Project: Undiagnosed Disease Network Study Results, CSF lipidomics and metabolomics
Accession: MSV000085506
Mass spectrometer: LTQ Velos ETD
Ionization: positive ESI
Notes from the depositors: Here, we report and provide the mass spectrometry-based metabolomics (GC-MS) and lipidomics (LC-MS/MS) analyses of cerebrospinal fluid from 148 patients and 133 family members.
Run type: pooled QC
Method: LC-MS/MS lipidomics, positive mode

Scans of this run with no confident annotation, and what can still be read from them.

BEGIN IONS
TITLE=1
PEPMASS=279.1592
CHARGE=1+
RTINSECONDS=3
149.023 100 C8H5O3+ (C8H18O lost)
158.903 6
196.927 5
211.913 5
220.888 4
220.971 11
229.923 20
239.920 16
252.927 5
260.850 5
END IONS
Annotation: Ion C16H23O4+, likely [M+H]+ of C16H22O4; structure open. This scan alone may not settle the call. (p = 0.80).
Structure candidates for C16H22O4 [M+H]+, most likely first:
- Octyl hydrogen phthalate, CCCCCCCCOC(=O)c1ccccc1C(=O)O, p=0.29
- Diisobutyl phthalate, CC(C)COC(=O)c1ccccc1C(=O)OCC(C)C, p=0.05
- Dibutyl phthalate, CCCCOC(=O)c1ccccc1C(=O)OCCCC, p=0.04
- something else, p=0.62

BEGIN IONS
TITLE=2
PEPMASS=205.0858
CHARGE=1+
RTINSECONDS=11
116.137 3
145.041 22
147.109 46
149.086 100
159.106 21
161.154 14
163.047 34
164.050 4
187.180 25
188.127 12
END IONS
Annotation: Ion formula probably C12H13O3+. This scan alone may not settle the call. Some main peaks are unassigned, so the spectrum may be mixed.

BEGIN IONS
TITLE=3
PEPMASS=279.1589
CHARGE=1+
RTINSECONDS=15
149.023 100 C8H5O3+ (C8H18O lost)
158.905 5
162.930 5
196.927 4
218.936 5
220.886 5
220.972 16
229.924 19
239.920 12
252.930 11
END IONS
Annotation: Ion formula C16H23O4+; adduct and structure open. This scan alone may not settle the call. (p = 0.98)

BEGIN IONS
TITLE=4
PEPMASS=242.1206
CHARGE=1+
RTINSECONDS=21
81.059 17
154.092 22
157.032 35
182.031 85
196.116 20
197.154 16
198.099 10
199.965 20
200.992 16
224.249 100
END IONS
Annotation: Ion formula probably C12H20NO2S+. This scan alone may not settle the call. Some main peaks are unassigned, so the spectrum may be mixed.

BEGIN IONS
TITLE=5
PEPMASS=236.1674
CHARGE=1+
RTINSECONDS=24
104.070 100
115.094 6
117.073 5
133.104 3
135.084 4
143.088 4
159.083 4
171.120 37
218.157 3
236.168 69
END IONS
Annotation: Formula candidates: C11H26NO2S+ 0.77. The first would be C11H25NO2S as [M+H]+. Assuming C11H26NO2S+: fragment formulas: 171.120 C10H19S+, 143.088 C8H15S+, 135.084 C6H15OS+, 117.073 C6H13S+, 104.070 C4H10NO2+.

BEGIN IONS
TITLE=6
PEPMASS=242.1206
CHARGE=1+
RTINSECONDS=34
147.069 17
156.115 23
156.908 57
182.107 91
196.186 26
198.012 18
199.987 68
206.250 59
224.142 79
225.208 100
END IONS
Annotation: Ion formula probably C12H20NO2S+. This scan alone may not settle the call. Some main peaks are unassigned, so the spectrum may be mixed.

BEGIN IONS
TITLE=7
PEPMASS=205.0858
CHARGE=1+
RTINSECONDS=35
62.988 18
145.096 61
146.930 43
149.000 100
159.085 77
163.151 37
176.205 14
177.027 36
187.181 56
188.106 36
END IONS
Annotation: Ion formula probably C12H13O3+. This scan alone may not settle the call. Some main peaks are unassigned, so the spectrum may be mixed.

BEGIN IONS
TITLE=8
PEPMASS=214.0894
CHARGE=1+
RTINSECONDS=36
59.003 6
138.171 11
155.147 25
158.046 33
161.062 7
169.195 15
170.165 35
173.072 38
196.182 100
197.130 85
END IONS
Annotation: Ion formula probably C10H16NO2S+. This scan alone may not settle the call. Some main peaks are unassigned, so the spectrum may be mixed.

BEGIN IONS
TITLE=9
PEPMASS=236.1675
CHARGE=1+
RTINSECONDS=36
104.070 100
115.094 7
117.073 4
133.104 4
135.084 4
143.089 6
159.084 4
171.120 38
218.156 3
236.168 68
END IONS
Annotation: Formula candidates: C11H26NO2S+ 0.77. The first would be C11H25NO2S as [M+H]+. Assuming C11H26NO2S+: assigned ions: 171.120 C10H19S+, 159.084 C8H15OS+, 143.089 C8H15S+, 117.073 C6H13S+, 104.070 C4H10NO2+.

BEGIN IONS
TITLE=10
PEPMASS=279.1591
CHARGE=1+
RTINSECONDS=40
149.023 100 C8H5O3+ (C8H18O lost)
158.903 7
162.929 5
196.925 5
201.045 4
220.971 14
229.923 13
239.920 12
252.929 7
260.848 5
END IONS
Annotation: Ion C16H23O4+, likely [M+H]+ of C16H22O4; structure open. This scan alone may not settle the call. (p = 0.93).
Structure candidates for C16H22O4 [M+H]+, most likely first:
- Dibutyl phthalate, CCCCOC(=O)c1ccccc1C(=O)OCCCC, p=0.30
- something else, p=0.70

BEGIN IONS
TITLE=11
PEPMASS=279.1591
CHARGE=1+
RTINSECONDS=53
149.023 100 C8H5O3+ (C8H18O lost)
158.904 5
196.927 4
218.935 5
220.971 8
229.924 8
239.921 6
252.928 8
260.851 4
279.156 6
END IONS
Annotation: Ion C16H23O4+, likely [M+H]+ of C16H22O4; structure open. This scan alone may not settle the call. (p = 0.84)

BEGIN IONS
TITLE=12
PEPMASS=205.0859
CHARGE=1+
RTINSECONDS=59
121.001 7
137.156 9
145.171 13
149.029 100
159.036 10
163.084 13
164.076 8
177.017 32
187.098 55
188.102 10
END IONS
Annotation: Ion formula probably C12H13O3+. This scan alone may not settle the call. Some main peaks are unassigned, so the spectrum may be mixed.

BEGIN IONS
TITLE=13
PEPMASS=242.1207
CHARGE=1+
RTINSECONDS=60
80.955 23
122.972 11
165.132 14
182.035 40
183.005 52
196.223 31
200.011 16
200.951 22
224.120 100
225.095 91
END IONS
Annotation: Ion formula probably C12H20NO2S+. Some main peaks are unassigned, so the spectrum may be mixed.

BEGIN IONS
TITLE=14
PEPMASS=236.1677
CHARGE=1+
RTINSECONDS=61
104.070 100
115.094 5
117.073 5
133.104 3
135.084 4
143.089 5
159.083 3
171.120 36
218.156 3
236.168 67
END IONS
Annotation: Formula candidates: C11H26NO2S+ 0.81. The first would be C11H25NO2S as [M+H]+. Assuming C11H26NO2S+: fragments: 171.120 C10H19S+, 143.089 C8H15S+, 117.073 C6H13S+, 104.070 C4H10NO2+.

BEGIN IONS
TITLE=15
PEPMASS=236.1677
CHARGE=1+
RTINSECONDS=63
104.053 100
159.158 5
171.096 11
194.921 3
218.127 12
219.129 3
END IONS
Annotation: Formula candidates: C11H26NO2S+ 0.19.

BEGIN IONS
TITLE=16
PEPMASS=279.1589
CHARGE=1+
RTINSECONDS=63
144.928 4
149.023 100 C8H5O3+ (C8H18O lost)
158.903 4
170.927 3
196.926 4
220.971 14
229.923 7
239.921 7
252.929 9
260.867 4
END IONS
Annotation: Ion formula C16H23O4+; adduct and structure open. Class: Benzene and substituted derivatives. This scan alone may not settle the call. (p = 0.98)

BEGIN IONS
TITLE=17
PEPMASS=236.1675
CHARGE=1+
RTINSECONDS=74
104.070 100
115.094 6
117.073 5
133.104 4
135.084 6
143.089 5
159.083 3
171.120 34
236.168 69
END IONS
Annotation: Formula candidates: C11H26NO2S+ 0.72. The first would be C11H25NO2S as [M+H]+. Assuming C11H26NO2S+: peaks explained: 171.120 C10H19S+, 143.089 C8H15S+, 135.084 C6H15OS+, 133.104 C7H17S+, 117.073 C6H13S+, 104.070 C4H10NO2+.

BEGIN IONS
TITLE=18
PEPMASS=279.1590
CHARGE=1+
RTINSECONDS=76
102.023 3
149.024 100 C8H5O3+ (C8H18O lost)
158.904 4
162.929 5
218.933 3
220.971 9
229.923 7
239.920 5
252.929 5
260.851 4
END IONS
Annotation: Ion C16H23O4+, likely [M+H]+ of C16H22O4; structure open. This scan alone may not settle the call. (p = 0.84).
Structure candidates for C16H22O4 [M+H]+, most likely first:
- Dibutyl phthalate, CCCCOC(=O)c1ccccc1C(=O)OCCCC, p=0.09
- Diisobutyl phthalate, CC(C)COC(=O)c1ccccc1C(=O)OCC(C)C, p=0.03
- something else, p=0.88

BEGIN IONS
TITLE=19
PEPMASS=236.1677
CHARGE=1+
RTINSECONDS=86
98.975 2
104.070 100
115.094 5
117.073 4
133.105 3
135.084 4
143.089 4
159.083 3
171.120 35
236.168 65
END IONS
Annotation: Formula candidates: C11H26NO2S+ 0.82. The first would be C11H25NO2S as [M+H]+. Assuming C11H26NO2S+: peaks explained: 171.120 C10H19S+, 143.089 C8H15S+, 135.084 C6H15OS+, 117.073 C6H13S+, 104.070 C4H10NO2+.

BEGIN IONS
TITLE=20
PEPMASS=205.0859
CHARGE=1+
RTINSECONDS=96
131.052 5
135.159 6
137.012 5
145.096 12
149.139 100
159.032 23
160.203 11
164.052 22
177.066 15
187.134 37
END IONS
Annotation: Ion formula probably C12H13O3+. This scan alone may not settle the call. Some main peaks are unassigned, so the spectrum may be mixed.

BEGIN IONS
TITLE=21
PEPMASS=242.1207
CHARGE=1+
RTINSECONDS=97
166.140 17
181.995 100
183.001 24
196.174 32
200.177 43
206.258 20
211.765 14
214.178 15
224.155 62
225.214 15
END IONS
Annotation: Ion formula probably C12H20NO2S+. This scan alone may not settle the call. Some main peaks are unassigned, so the spectrum may be mixed.

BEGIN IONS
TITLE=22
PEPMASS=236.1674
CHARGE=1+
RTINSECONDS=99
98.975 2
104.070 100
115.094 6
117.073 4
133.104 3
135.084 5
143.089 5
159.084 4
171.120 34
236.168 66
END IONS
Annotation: Formula candidates: C11H26NO2S+ 0.76. The first would be C11H25NO2S as [M+H]+. Assuming C11H26NO2S+: main product ions: 171.120 C10H19S+, 143.089 C8H15S+, 135.084 C6H15OS+, 117.073 C6H13S+, 104.070 C4H10NO2+.

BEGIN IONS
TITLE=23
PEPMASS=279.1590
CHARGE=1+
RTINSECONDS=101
149.024 100 C8H5O3+ (C8H18O lost)
162.930 4
218.937 2
220.972 8
229.925 5
252.927 3
253.963 2
260.849 3
END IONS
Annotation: Ion C16H23O4+, likely [M+H]+ of C16H22O4; structure open. This scan alone may not settle the call. (p = 0.88).
Structure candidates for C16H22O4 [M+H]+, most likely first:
- Dibutyl phthalate, CCCCOC(=O)c1ccccc1C(=O)OCCCC, p=0.26
- Diisobutyl phthalate, CC(C)COC(=O)c1ccccc1C(=O)OCC(C)C, p=0.05
- Octyl hydrogen phthalate, CCCCCCCCOC(=O)c1ccccc1C(=O)O, p=0.05
- Butyl isobutyl phthalate, CCCCOC(=O)c1ccccc1C(=O)OCC(C)C, p=0.03
- something else, p=0.61

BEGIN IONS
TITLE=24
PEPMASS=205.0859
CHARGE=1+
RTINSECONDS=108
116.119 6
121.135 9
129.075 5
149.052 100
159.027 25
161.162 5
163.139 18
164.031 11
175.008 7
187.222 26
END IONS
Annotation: Ion formula probably C12H13O3+. This scan alone may not settle the call. Some main peaks are unassigned, so the spectrum may be mixed.

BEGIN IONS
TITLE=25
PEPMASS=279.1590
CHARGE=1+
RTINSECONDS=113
149.023 100 C8H5O3+ (C8H18O lost)
170.926 2
216.022 3
220.971 7
229.924 3
252.928 3
260.866 3
279.159 3 precursor
END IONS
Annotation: Ion C16H23O4+, likely [M+H]+ of C16H22O4; structure open. Class: Benzene and substituted derivatives. This scan alone may not settle the call. (p = 0.91).
Structure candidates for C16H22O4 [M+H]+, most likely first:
- Dibutyl phthalate, CCCCOC(=O)c1ccccc1C(=O)OCCCC, p=0.30
- Diisobutyl phthalate, CC(C)COC(=O)c1ccccc1C(=O)OCC(C)C, p=0.10
- MEHP, CCCCC(CC)COC(=O)c1ccccc1C(=O)O, p=0.07
- Octyl hydrogen phthalate, CCCCCCCCOC(=O)c1ccccc1C(=O)O, p=0.05
- something else, p=0.48

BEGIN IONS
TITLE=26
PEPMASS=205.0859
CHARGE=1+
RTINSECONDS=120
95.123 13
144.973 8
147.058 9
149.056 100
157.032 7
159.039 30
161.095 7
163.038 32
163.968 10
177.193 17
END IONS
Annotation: Ion formula probably C12H13O3+. This scan alone may not settle the call. Some main peaks are unassigned, so the spectrum may be mixed.

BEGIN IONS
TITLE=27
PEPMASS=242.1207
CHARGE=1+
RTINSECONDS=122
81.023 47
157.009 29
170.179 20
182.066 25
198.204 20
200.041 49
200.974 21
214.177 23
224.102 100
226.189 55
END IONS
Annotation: Ion formula probably C12H20NO2S+. This scan alone may not settle the call. Some main peaks are unassigned, so the spectrum may be mixed.

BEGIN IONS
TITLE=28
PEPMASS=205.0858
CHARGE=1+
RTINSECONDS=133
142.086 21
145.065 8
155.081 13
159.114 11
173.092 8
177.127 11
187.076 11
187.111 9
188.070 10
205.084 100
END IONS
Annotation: Ion formula probably C12H13O3+. This scan alone may not settle the call.

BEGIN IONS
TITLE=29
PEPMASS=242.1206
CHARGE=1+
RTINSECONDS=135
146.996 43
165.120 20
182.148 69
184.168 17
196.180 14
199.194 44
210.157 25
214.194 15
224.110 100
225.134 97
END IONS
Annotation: Ion formula probably C12H20NO2S+. This scan alone may not settle the call.

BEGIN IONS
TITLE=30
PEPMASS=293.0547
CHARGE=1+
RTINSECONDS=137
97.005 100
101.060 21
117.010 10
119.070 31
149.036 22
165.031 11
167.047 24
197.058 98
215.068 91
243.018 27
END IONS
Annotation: Formula candidates: C7H19O8P2+ 0.51. The first would be C7H18O8P2 as [M+H]+. Assuming C7H19O8P2+: main product ions: 243.018 C6H13O6P2+, 197.058 C6H14O5P+, 167.047 C5H12O4P+, 165.031 C5H10O4P+, 149.036 C5H10O3P+, 119.070 C5H11O3+, 101.060 C5H9O2+, 97.005 CH6O3P+.

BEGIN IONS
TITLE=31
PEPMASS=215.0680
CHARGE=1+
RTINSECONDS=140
97.005 100 CH6O3P+ (C5H10O3 lost)
101.060 22 C5H9O2+ (CH7O4P lost)
119.070 38 C5H11O3+ (CH5O3P lost)
137.081 8
165.031 7 C5H10O4P+ (CH6O2 lost)
215.068 13 precursor
END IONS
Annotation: Ion formula probably C6H16O6P+. Class: Organic phosphonic acids and derivatives. (p = 0.68)

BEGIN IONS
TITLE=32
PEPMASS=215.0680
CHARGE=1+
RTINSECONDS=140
71.016 6
83.052 18
96.986 10
101.022 23 C4H5O3+ (C7H7Na lost)
119.012 100
137.065 4
164.988 10
183.014 3
184.999 2
197.008 4
END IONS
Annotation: Ion formula probably C11H12NaO3+. This scan alone may not settle the call. (p = 0.73)

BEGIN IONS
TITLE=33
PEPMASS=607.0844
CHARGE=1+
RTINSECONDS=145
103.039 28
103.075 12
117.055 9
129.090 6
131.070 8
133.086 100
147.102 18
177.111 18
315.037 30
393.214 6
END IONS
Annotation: By mass alone: 117.055 C5H9O3+, 103.039 C4H7O3+. Formula candidates: C26H24O15P+ 0.13.

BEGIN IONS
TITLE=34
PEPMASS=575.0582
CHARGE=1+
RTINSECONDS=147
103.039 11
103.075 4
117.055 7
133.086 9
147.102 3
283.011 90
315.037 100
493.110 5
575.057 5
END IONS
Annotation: By mass alone: 117.055 C5H9O3+, 103.039 C4H7O3+.
